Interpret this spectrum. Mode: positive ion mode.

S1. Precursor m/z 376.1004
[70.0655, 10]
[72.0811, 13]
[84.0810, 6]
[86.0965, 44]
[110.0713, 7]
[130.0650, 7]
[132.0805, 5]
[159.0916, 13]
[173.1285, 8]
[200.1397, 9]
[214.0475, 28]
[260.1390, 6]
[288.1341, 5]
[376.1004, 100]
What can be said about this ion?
Neutral losses: C6H10O5 to 214.0475. Fragments with one fitting formula: 159.0916 C10H11N2+, 132.0805 C9H10N+, 130.0650 C9H8N+, 86.0965 C5H12N+, 84.0810 C5H10N+, 72.0811 C4H10N+, 70.0655 C4H8N+. Possible markers: 159.0916 (tryptophan immonium), 130.0650 (indole methylene), 86.0965 (leucine or isoleucine immonium). Candidate ion formulas, none certain: C12H19N5O7P+ 0.19. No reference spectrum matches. It comes off at 101 s.

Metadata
Source: Mus musculus
MS platform: Q Exactive
Preparation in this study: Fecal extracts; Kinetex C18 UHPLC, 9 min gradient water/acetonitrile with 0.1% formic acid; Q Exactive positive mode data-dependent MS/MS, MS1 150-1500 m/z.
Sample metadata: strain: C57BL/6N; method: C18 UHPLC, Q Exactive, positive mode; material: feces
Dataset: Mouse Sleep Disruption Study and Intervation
